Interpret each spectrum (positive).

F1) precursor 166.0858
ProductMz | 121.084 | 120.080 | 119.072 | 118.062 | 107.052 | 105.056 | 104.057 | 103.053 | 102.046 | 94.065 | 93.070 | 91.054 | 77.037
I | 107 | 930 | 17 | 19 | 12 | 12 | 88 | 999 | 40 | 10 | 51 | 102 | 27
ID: [M+H]+ of C9H11NO2; best candidate, uncertain: Phenylalanine, NC(Cc1ccccc1)C(=O)O. (p = 0.67). RT 27 s.
Fragment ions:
120.080 C8H10N+
103.053 C8H7+
93.070 C7H9+
91.054 C7H7+
Candidates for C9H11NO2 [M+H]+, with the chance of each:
Phenylalanine, NC(Cc1ccccc1)C(=O)O, p=0.67
something else, p=0.33

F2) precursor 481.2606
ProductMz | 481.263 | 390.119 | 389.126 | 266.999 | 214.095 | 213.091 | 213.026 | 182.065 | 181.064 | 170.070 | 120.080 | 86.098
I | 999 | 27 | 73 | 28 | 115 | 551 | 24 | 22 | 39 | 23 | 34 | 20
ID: [M+Na]+ of C20H42O11, probably decaethylene glycol, OCCOCCOCCOCCOCCOCCOCCOCCOCCOCCO. This ion alone may not settle the call. (p = 0.75). RT 186 s.
Fragment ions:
481.263 C20H42NaO11+ precursor
213.091 C14H13O2+
181.064 C13H9O+

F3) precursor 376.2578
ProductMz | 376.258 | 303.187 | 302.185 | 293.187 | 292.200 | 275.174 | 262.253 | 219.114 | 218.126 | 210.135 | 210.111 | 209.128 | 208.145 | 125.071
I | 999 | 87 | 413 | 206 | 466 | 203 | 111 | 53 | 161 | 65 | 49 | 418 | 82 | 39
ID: [M+H]+ of C21H33N3O3, probably CC(C)(C)C(=O)Nc1cc(NC(=O)C(C)(C)C)cc(NC(=O)C(C)(C)C)c1. Likely class: Benzene and substituted derivatives. (p = 0.70). RT 329 s.
Fragment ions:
376.258 C21H34N3O3+ precursor
302.185 C17H24N3O2+
292.200 C16H26N3O2+ from *Nc1cc(NC(=O)C(C)(C)C)cc(NC(=O)C(C)(C)C)c1
275.174 C16H23N2O2+ from *c1cc(NC(=O)C(C)(C)C)cc(NC(=O)C(C)(C)C)c1
262.253 C18H32N+
219.114 C12H15N2O2+
218.126 C12H16N3O+
210.111 C11H16NO3+
209.128 C11H17N2O2+
125.071 C6H9N2O+
Candidates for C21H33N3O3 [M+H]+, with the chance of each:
CC(C)(C)C(=O)Nc1cc(NC(=O)C(C)(C)C)cc(NC(=O)C(C)(C)C)c1, p=0.70
something else, p=0.30

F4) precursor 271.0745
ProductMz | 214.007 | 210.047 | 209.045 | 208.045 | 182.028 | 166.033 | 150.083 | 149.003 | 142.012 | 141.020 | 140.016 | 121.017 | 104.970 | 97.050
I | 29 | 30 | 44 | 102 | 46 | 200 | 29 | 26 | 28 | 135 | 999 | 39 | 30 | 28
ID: [M+H]+ of C11H14N2O4S, probably 3-(Cystein-S-yl)paracetamol, CC(=O)Nc1ccc(O)c(SCC(N)C(=O)O)c1. Likely class: Carboxylic acids and derivatives. (p = 0.74). RT 31 s.
Fragment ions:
182.028 C8H8NO2S+ from *Sc1cc(NC(C)=O)ccc1O
166.033 C8H8NOS+
140.016 C6H6NOS+
Candidates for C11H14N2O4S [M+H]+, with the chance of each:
3-(Cystein-S-yl)paracetamol, CC(=O)Nc1ccc(O)c(SCC(N)C(=O)O)c1, p=0.74
something else, p=0.26

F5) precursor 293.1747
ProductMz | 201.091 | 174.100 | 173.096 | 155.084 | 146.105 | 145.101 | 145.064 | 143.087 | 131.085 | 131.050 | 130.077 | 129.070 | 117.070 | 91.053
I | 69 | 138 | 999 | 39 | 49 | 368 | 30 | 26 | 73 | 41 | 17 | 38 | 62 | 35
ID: C17H25O4+; most likely C17H24O4 as [M+H]+. No structure assigned. (p = 0.90). RT 357 s.
Fragment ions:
173.096 C12H13O+
145.101 C11H13+
131.085 C10H11+
131.050 C9H7O+
117.070 C9H9+
Candidates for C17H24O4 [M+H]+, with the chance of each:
diethyl 2-benzylhexanedioate, CCOC(=O)CCCC(Cc1ccccc1)C(=O)OCC, p=0.07
diethyl 2-ethyl-2-(2-phenylethyl)propanedioate, CCOC(=O)C(CC)(CCc1ccccc1)C(=O)OCC, p=0.04
something else, p=0.89

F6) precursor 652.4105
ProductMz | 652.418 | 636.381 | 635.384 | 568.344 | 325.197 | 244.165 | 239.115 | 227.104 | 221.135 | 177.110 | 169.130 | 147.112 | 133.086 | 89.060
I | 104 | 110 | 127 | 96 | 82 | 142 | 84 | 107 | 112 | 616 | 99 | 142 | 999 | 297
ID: [M+NH4]+ of C28H58O15, probably HO-PEG14-OH, OCCOCCOCCOCCOCCOCCOCCOCCOCCOCCOCCOCCOCCOCCO. Likely class: Organooxygen compounds. (p = 0.85). RT 207 s.
Fragment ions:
636.381 C27H58NO15+
635.384 C28H59O15+
227.104 C15H15O2+
177.110 C8H17O4+ from *CCOCCOCCOCCO
133.086 C6H13O3+ from *CCOCCOCCO
89.060 C4H9O2+ from *CCOCCO
Candidates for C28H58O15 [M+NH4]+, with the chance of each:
HO-PEG14-OH, OCCOCCOCCOCCOCCOCCOCCOCCOCCOCCOCCOCCOCCOCCO, p=0.85
something else, p=0.15

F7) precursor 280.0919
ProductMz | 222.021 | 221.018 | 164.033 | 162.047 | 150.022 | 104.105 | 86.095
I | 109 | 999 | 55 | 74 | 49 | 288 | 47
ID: [M+Na]+ of C8H20NO6P, probably Glycero-3-phosphocholine, C[N+](C)(C)CCOP(=O)([O-])OCC(O)CO. Likely class: Glycerophospholipids. (p = 0.84). RT 16 s.
Fragment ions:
221.018 C5H11NaO6P+ from *CCOP(=O)([O-])OCC(O)CO
86.095 C5H12N+
Candidates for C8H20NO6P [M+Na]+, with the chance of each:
Glycero-3-phosphocholine, C[N+](C)(C)CCOP(=O)([O-])OCC(O)CO, p=0.84
beta-glycerylphosphocholine, C[N+](C)(C)CCOP(=O)([O-])OC(CO)CO, p=0.03
something else, p=0.13

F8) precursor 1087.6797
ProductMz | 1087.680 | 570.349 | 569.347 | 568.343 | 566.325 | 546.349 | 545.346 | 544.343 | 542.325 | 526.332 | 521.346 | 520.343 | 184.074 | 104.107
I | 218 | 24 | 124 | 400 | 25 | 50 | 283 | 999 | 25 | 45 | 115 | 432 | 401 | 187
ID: Composition C56H101N2O14P2+; not identified further. Some main peaks are unassigned, so the spectrum may be mixed. RT 379 s.

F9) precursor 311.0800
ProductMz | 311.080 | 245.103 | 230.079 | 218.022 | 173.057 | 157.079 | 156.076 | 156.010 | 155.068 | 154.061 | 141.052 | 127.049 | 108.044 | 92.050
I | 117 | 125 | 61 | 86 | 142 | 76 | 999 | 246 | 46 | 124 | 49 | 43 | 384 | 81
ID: [M+H]+ of C12H14N4O4S, probably Sulfadimethoxine, COc1cc(NS(=O)(=O)c2ccc(N)cc2)nc(OC)n1. Likely class: Benzene and substituted derivatives. (p = 0.79). RT 228 s.
Fragment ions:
311.080 C12H15N4O4S+ precursor
245.103 C12H13N4O2+
218.022 C6H8N3O4S+ from *S(=O)(=O)Nc1cc(OC)nc(OC)n1
156.076 C6H10N3O2+ from *Nc1cc(OC)nc(OC)n1
156.010 C6H6NO2S+ from *S(=O)(=O)c1ccc(N)cc1
154.061 C6H8N3O2+ from *Nc1cc(OC)nc(OC)n1
127.049 C5H7N2O2+
108.044 C6H6NO+
92.050 C6H6N+ from *c1ccc(N)cc1
Candidates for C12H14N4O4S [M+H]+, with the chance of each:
Sulfadimethoxine, COc1cc(NS(=O)(=O)c2ccc(N)cc2)nc(OC)n1, p=0.79
sulphamoprine, COc1cc(OC)nc(NS(=O)(=O)c2ccc(N)cc2)n1, p=0.09
Sulfadoxine, COc1ncnc(NS(=O)(=O)c2ccc(N)cc2)c1OC, p=0.05
something else, p=0.07

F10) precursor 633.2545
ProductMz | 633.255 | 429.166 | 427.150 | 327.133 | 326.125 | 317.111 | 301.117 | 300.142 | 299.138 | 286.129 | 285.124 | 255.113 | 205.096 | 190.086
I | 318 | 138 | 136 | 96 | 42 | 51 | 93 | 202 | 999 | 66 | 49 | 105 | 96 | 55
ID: Ion formula probably C33H37N4O9+. (p = 0.66). RT 313 s.
Fragment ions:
633.255 C33H37N4O9+ precursor
327.133 C18H19N2O4+
317.111 C16H17N2O5+
301.117 C16H17N2O4+
299.138 C17H19N2O3+
286.129 C13H20NO6+
255.113 C15H15N2O2+
205.096 C11H13N2O2+
190.086 C11H12NO2+

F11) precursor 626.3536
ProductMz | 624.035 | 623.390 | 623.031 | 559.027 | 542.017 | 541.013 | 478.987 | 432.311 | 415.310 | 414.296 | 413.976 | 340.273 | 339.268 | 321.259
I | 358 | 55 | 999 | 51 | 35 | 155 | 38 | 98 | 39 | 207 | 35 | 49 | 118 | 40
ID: C32H52NO11+; most likely C32H51NO11 as [M+H]+. No structure assigned. Some main peaks are unassigned, so the spectrum may be mixed. RT 290 s.

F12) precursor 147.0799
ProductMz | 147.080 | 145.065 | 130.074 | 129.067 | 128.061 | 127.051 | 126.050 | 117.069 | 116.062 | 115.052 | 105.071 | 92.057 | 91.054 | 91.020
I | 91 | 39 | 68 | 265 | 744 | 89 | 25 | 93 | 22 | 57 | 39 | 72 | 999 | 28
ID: Ion formula probably C10H11O+. (p = 0.85). RT 259 s.
Fragment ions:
147.080 C10H11O+ precursor
117.069 C9H9+
91.054 C7H7+

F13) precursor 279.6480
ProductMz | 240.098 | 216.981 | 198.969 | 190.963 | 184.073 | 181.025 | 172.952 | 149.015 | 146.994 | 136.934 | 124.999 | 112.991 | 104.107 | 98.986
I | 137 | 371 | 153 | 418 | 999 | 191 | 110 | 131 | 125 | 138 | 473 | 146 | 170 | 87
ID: Formula: undetermined. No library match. RT 375 s.

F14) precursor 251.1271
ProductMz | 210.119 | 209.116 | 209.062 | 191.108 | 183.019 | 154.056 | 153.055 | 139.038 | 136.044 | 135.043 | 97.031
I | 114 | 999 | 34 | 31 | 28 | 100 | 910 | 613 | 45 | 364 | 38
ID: C14H19O4+; most likely C14H18O4 as [M+H]+. No structure assigned. (p = 0.79). RT 324 s.
Fragment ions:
209.116 C12H17O3+
153.055 C8H9O3+
139.038 C7H7O3+
135.043 C8H7O2+

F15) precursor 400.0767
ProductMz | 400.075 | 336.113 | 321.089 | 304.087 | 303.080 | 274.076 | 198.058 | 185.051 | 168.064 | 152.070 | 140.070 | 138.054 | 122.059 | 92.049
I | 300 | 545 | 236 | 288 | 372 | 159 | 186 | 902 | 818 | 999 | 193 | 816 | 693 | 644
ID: [M+H]+ of C16H15F2N3O5S, probably COc1ccnc(CS(=O)(=O)c2nc3ccc(OC(F)F)cc3[nH]2)c1OC. (p = 0.80). RT 247 s.
Fragment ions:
400.075 C16H16F2N3O5S+ precursor
336.113 C16H16F2N3O3+
274.076 C14H10F2N3O+
Candidates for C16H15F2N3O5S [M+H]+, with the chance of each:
COc1ccnc(CS(=O)(=O)c2nc3ccc(OC(F)F)cc3[nH]2)c1OC, p=0.80
something else, p=0.20

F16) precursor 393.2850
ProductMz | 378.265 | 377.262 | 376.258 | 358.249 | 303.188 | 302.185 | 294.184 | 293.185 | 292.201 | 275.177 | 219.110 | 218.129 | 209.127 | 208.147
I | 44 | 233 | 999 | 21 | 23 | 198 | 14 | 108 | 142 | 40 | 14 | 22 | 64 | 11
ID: [M+NH4]+ of C21H33N3O3; best candidate, uncertain: CC(C)(C)C(=O)Nc1cc(NC(=O)C(C)(C)C)cc(NC(=O)C(C)(C)C)c1. Likely class: Benzene and substituted derivatives. (p = 0.67). RT 328 s.
Fragment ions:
376.258 C21H34N3O3+
293.185 C16H25N2O3+
292.201 C16H26N3O2+
209.127 C11H17N2O2+
Candidates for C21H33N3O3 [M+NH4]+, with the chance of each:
CC(C)(C)C(=O)Nc1cc(NC(=O)C(C)(C)C)cc(NC(=O)C(C)(C)C)c1, p=0.67
N-[3,5-bis(2-methylbutanoylamino)phenyl]-2-methylbutanamide, CCC(C)C(=O)Nc1cc(NC(=O)C(C)CC)cc(NC(=O)C(C)CC)c1, p=0.05
something else, p=0.28

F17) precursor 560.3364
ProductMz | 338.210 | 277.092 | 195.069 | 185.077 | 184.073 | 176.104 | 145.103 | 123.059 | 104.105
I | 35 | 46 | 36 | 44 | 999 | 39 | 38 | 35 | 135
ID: C28H51NO8P+; most likely C28H50NO8P as [M+H]+. No structure assigned. Likely class: Glycerophospholipids. This scan alone may not settle the call. (p = 0.82). RT 336 s.
Fragment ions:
184.073 C5H15NO4P+

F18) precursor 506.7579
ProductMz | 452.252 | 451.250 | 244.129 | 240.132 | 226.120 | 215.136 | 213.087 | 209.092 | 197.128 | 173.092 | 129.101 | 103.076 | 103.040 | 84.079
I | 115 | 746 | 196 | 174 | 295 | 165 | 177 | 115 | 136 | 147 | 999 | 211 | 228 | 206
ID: Fragments with one fitting formula: 103.076 C5H11O2+, 84.079 C5H10N+. Often a marker: 84.079 (lysine or pipecolate immonium); isomers are possible. Formula: undetermined. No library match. RT 204 s.

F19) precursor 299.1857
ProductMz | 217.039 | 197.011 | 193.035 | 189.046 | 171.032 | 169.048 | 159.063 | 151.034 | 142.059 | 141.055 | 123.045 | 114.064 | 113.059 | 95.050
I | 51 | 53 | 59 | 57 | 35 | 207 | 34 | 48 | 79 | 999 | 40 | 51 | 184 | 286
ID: Ion formula probably C16H27O5+. This ion alone may not settle the call. (p = 0.89). RT 349 s.
Fragment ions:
169.048 C8H9O4+
141.055 C7H9O3+
113.059 C6H9O2+
95.050 C6H7O+

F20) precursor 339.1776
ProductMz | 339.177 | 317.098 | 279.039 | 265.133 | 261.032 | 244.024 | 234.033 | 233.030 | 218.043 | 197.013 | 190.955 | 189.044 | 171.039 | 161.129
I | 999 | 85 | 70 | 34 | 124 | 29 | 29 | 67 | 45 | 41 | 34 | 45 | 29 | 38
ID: Composition C16H28NaO6+; not identified further. This ion alone may not settle the call. RT 346 s.

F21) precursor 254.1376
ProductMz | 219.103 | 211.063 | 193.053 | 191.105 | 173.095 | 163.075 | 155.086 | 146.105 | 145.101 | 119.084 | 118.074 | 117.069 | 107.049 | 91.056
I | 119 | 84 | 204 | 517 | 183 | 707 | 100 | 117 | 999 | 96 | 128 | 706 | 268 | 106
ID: [M+NH4]+ of C13H16O4, probably Ibuprofen carboxy acid, CC(Cc1ccc(C(C)C(=O)O)cc1)C(=O)O. Likely class: Phenylpropanoic acids. (p = 0.84). RT 242 s.
Fragment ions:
191.105 C12H15O2+
173.095 C12H13O+
163.075 C10H11O2+
155.086 C12H11+
145.101 C11H13+
119.084 C9H11+
117.069 C9H9+
107.049 C7H7O+
Candidates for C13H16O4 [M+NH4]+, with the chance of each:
Ibuprofen carboxy acid, CC(Cc1ccc(C(C)C(=O)O)cc1)C(=O)O, p=0.84
2-[3-(1-carboxyethyl)-5-methylphenyl]propanoic acid, Cc1cc(C(C)C(=O)O)cc(C(C)C(=O)O)c1, p=0.04
something else, p=0.12

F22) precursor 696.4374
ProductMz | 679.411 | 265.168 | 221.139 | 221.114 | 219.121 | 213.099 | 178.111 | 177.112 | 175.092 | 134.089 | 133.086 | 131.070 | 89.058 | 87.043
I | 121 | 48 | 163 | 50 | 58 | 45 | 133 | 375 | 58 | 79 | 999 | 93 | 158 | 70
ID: [M+NH4]+ of C30H62O16, probably HO-PEG15-OH, OCCOCCOCCOCCOCCOCCOCCOCCOCCOCCOCCOCCOCCOCCOCCO. (p = 0.70). RT 212 s.
Fragment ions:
679.411 C30H63O16+
221.139 C10H21O5+ from *CCOCCOCCOCCOCCO
221.114 C13H17O3+
219.121 C10H19O5+
177.112 C8H17O4+ from *CCOCCOCCOCCO
133.086 C6H13O3+ from *CCOCCOCCO
131.070 C6H11O3+
89.058 C4H9O2+ from *CCOCCO
87.043 C4H7O2+
Candidates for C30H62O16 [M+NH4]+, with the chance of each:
HO-PEG15-OH, OCCOCCOCCOCCOCCOCCOCCOCCOCCOCCOCCOCCOCCOCCOCCO, p=0.70
something else, p=0.30

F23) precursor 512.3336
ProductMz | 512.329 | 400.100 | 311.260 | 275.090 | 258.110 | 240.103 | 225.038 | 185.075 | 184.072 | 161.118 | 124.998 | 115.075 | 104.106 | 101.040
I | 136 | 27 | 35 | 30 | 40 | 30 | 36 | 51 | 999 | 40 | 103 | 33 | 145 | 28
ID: Tentatively the lipid LPC 16:0;O (C24H50NO8P, [M+H]+). (p = 0.95). RT 306 s.
Fragment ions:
512.329 C24H51NO8P+ precursor
184.072 C5H15NO4P+
124.998 C2H6O4P+
104.106 C5H14NO+

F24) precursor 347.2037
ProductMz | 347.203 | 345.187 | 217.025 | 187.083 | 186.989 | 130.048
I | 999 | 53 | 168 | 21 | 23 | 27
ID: Ion formula probably C20H28NO4+. The selected precursor is its M+1 isotope peak. RT 192 s.

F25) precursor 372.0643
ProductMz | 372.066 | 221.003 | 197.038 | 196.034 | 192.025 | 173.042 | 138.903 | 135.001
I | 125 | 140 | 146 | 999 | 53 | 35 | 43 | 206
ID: Ranked ion formulas (unconfirmed): C17H14N3O5S+, score 0.56. The first would be C17H13N3O5S as [M+H]+. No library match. RT 25 s.

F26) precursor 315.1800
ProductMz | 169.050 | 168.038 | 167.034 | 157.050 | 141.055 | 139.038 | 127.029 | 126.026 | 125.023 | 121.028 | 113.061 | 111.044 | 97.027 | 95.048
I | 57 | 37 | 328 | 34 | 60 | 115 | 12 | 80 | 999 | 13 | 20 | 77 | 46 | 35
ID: Ion formula probably C16H27O6+. (p = 0.59). RT 350 s.
Fragment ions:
169.050 C8H9O4+
167.034 C8H7O4+
141.055 C7H9O3+
139.038 C7H7O3+
125.023 C6H5O3+
111.044 C6H7O2+
97.027 C5H5O2+

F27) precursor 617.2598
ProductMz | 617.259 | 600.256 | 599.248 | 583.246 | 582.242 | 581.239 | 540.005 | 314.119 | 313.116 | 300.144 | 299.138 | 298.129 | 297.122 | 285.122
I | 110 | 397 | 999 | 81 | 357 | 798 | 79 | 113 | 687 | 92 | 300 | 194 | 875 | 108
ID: Ion formula probably C33H37N4O8+. This scan alone may not settle the call. (p = 0.75). RT 313 s.
Fragment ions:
617.259 C33H37N4O8+ precursor
599.248 C33H35N4O7+
581.239 C33H33N4O6+
313.116 C17H17N2O4+
299.138 C17H19N2O3+
298.129 C14H20NO6+
297.122 C17H17N2O3+
285.122 C16H17N2O3+

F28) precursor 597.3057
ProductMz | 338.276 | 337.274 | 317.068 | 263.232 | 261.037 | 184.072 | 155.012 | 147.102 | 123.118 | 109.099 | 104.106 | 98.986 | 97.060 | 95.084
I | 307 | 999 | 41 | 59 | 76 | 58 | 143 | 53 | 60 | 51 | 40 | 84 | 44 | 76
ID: Tentatively the lipid LPI 18:2 (C27H49O12P, [M+H]+). (p = 0.64). RT 366 s.
Fragment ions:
337.274 C21H37O3+
147.102 C7H15O3+
123.118 C9H15+
95.084 C7H11+

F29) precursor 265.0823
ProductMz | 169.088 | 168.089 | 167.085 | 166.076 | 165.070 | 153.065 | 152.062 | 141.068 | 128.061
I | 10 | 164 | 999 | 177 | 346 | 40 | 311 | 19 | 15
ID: Ranked ion formulas (unconfirmed): C15H14NaO3+, score 0.10. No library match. RT 303 s.

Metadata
Organism or sample type: Homo sapiens
Instrument: maXis
Study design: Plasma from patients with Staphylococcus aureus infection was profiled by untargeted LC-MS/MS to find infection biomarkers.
Material: plasma
Title: S aureus infection biomarkers
